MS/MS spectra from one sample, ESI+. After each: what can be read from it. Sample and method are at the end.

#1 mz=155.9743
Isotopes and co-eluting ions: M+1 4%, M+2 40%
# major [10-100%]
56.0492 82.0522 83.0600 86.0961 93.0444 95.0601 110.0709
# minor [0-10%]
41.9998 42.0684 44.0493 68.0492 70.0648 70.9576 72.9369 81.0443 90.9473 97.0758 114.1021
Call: No annotation. Retention 618 s. Collision energy 35.

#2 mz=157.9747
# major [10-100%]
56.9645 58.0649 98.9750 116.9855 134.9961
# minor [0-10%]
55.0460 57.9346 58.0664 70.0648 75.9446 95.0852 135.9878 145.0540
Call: Likely inorganic or metal-containing ion. Estimated probability 0.80. The spectrum may be mixed. Retention 618 s. Collision energy 35.

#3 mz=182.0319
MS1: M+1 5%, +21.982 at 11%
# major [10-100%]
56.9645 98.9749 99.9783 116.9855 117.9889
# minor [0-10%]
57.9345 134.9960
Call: Likely inorganic or metal-containing ion. Estimated probability 0.80. Retention 619 s. Collision energy 35.

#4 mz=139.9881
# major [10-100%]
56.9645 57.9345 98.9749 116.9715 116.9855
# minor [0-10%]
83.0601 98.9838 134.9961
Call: Likely inorganic or metal-containing ion. Estimated probability 0.80. The spectrum may be mixed. Retention 619 s. Collision energy 35.

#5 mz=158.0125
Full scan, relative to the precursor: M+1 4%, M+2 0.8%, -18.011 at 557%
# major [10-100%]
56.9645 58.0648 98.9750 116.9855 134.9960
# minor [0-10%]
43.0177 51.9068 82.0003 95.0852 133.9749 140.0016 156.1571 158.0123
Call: Likely inorganic or metal-containing ion. Estimated probability 0.80. Retention 618 s. Collision energy 35.

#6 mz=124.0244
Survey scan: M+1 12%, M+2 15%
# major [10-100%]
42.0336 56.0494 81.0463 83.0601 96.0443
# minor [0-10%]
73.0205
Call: No annotation. Retention 618 s. Collision energy 35.

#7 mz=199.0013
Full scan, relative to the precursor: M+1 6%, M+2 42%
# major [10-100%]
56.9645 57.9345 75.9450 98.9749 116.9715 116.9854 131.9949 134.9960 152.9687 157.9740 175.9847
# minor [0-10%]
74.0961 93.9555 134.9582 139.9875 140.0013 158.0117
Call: Likely inorganic or metal-containing ion. Estimated probability 0.80. Retention 619 s. Collision energy 35.

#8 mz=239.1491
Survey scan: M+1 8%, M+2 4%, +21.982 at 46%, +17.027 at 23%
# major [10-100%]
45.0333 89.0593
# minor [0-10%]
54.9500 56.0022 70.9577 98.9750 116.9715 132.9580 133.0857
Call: Likely pentaethylene glycol, OCCOCCOCCOCCOCCO or a close isomer (C10H22O6, [M+H]+). Class: Organooxygen compounds. Estimated probability 0.79. Retention 619 s. Collision energy 35.
Peak assignments: 45.0333 C2H5O+ (C8H18O5 lost); 89.0593 C4H9O2+ (C6H14O4 lost); 133.0857 C6H13O3+ (C4H10O3 lost)
Structure candidates for C10H22O6 [M+H]+, most likely first: pentaethylene glycol, OCCOCCOCCOCCOCCO: 0.48; none of these: 0.52

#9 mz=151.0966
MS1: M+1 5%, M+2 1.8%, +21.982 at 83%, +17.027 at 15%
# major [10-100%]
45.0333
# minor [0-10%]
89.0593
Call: [M+H]+ of C6H14O4, probably Triethylene glycol, OCCOCCOCCO. Estimated probability 0.77. Retention 618 s. Collision energy 35.
Peak assignments: 45.0333 C2H5O+ (C4H10O3 lost); 89.0593 C4H9O2+ (*CCOCCO)
Structure candidates for C6H14O4 [M+H]+, most likely first: Triethylene glycol, OCCOCCOCCO: 0.77; none of these: 0.23

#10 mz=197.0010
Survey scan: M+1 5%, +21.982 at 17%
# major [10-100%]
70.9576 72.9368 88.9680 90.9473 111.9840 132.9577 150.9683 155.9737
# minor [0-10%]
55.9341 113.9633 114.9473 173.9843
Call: Likely inorganic or metal-containing ion. Estimated probability 0.80. Retention 618 s. Collision energy 35.

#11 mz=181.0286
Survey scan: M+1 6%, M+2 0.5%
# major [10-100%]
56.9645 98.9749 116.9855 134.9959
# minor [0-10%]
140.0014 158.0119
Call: Likely inorganic or metal-containing ion. Estimated probability 0.80. Retention 619 s. Collision energy 35.

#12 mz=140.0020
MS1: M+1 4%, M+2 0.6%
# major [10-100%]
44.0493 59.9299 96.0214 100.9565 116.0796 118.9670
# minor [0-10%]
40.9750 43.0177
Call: Likely inorganic or metal-containing ion. Estimated probability 0.80. Retention 619 s. Collision energy 35.

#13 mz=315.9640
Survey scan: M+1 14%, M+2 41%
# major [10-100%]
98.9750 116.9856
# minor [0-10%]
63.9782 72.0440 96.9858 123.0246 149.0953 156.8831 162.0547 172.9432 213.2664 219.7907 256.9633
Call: Likely inorganic or metal-containing ion. Estimated probability 0.80. Retention 620 s. Collision energy 35.

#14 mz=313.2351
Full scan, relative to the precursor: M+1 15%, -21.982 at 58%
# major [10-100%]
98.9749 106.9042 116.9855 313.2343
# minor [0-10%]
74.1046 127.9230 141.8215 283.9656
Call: Composition C16H34NaO4+; not identified further. Another ion of the same compound would help confirm this. Retention 619 s. Collision energy 35.

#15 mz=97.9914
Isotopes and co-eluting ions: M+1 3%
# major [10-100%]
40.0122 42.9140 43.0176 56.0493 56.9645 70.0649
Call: No annotation. Retention 617 s. Collision energy 35.

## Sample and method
Organism or sample type: Homo sapiens
Acquired on: Thermo Orbitrap Fusion Lumos Tribrid
Sample: method: HILIC positive; time: day 28 after CAR T infusion; material: bone marrow serum; clinical group: leukemia, long-term responder to CD19 CAR T therapy; treatment: CD19 CAR T cell therapy; sample source: Bone marrow serum
Title: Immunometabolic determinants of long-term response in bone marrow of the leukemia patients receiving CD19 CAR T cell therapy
